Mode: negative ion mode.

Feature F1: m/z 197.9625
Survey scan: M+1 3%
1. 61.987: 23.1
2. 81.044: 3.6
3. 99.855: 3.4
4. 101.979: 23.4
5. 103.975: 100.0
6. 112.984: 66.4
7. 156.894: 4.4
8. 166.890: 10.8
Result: Reads as inorganic or metal-containing ion. Estimated probability 0.80. Elutes at 1564 s. Energy setting: 21.5.

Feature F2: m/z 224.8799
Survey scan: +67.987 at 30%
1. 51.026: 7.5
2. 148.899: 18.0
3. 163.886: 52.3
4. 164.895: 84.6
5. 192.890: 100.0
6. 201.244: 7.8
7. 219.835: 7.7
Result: Reads as inorganic or metal-containing ion. Estimated probability 0.80. Elutes at 1564 s. Energy setting: 21.5.

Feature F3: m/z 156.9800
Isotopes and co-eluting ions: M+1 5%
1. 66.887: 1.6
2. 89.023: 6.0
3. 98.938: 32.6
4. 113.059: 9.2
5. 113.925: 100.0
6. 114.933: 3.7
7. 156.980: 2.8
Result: Reads as inorganic or metal-containing ion. Estimated probability 0.80. Elutes at 1565 s. Energy setting: 21.5.

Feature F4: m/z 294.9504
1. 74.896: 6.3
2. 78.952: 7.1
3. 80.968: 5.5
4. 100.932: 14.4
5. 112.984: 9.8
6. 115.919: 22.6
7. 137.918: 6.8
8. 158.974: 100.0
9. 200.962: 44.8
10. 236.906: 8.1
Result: Reads as inorganic or metal-containing ion. Estimated probability 0.80. Elutes at 1565 s. Energy setting: 21.5.

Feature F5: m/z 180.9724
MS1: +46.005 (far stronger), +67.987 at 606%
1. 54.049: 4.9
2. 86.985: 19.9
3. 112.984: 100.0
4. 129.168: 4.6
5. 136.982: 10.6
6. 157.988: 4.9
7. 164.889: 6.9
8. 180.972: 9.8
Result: Reads as inorganic or metal-containing ion. Estimated probability 0.80. Elutes at 1565 s. Energy setting: 21.5.

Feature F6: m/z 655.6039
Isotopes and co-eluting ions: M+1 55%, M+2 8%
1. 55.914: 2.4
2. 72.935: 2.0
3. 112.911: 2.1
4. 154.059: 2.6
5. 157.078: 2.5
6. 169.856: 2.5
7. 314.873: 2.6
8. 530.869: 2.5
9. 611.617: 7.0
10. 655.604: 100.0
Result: Reads as inorganic or metal-containing ion. Estimated probability 0.65. Elutes at 1566 s. Energy setting: 21.5.

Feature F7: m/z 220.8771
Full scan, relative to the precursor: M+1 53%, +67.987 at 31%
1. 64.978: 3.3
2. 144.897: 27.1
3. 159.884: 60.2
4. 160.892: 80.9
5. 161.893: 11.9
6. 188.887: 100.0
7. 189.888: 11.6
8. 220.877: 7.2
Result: Reads as inorganic or metal-containing ion. Estimated probability 0.80. Elutes at 1566 s. Energy setting: 21.5.

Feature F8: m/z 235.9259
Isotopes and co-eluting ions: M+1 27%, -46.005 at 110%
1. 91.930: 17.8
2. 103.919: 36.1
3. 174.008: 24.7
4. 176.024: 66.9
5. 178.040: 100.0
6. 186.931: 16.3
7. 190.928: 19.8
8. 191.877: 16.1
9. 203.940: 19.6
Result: Reads as inorganic or metal-containing ion. Estimated probability 0.80. Elutes at 1566 s. Energy setting: 21.5.

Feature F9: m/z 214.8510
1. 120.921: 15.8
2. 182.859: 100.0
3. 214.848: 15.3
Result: Reads as inorganic or metal-containing ion. This scan alone may not settle the call. Estimated probability 0.78. The spectrum may be mixed. Elutes at 1566 s. Energy setting: 21.5.

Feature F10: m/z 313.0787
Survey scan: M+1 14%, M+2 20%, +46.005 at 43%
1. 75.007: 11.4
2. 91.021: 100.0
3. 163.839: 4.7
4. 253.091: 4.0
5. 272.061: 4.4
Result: Tentative formulas, best first: C12H14FN4O3S- (68% of fragment height). If right, neutral C12H15FN4O3S, [M-H]-. Elutes at 1567 s. Energy setting: 21.5.

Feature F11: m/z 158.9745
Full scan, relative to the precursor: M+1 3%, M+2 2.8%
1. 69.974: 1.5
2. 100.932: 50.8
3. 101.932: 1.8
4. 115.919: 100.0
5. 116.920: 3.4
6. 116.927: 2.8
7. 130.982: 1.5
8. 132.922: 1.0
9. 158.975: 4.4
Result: Reads as inorganic or metal-containing ion. Estimated probability 0.80. Elutes at 1567 s. Energy setting: 21.5.

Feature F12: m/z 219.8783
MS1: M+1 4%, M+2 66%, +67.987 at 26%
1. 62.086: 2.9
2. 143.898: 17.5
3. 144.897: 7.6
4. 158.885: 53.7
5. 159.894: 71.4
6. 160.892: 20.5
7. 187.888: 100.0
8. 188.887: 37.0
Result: Reads as inorganic or metal-containing ion. Estimated probability 0.80. Elutes at 1567 s. Energy setting: 21.5.

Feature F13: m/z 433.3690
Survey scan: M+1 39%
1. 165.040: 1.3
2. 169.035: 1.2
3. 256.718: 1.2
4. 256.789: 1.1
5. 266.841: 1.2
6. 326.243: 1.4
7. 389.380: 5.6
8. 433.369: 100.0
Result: Ion formula probably C28H49O3-. Elutes at 1567 s. Energy setting: 21.5.

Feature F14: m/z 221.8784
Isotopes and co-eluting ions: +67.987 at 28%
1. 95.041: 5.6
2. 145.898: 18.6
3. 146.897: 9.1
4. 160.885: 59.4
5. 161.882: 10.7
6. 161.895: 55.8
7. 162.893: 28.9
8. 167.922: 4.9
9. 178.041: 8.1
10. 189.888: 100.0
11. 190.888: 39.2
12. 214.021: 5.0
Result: Reads as inorganic or metal-containing ion. Estimated probability 0.80. Elutes at 1567 s. Energy setting: 21.5.

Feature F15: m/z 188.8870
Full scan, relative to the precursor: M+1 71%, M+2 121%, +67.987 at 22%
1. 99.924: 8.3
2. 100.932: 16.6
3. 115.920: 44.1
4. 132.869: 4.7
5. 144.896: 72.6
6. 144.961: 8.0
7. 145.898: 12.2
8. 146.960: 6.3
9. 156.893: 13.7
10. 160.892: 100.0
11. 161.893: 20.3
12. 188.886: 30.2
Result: Reads as inorganic or metal-containing ion. Estimated probability 0.80. Elutes at 1568 s. Energy setting: 21.5.

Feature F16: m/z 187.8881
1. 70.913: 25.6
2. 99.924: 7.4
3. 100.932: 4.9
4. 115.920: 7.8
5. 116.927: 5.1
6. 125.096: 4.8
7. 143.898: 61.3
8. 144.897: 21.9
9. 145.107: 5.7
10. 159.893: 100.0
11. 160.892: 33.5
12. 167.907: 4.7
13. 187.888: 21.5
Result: Reads as inorganic or metal-containing ion. Estimated probability 0.80. Elutes at 1568 s. Energy setting: 21.5.

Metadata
Species: Solanum lycopersicum
MS platform: Thermo Q Exactive Plus Orbitrap
Sample: material: roots; strain: Moneymaker; treatment: hypoxia (48 h waterlogging); extract: isopropanol/chloroform/methanol lipid extraction; method: C30 reversed phase, negative mode; chromatography: Reversed phase; Thermo Accucore C30 (150 x 2.1mm,2.6um)
Data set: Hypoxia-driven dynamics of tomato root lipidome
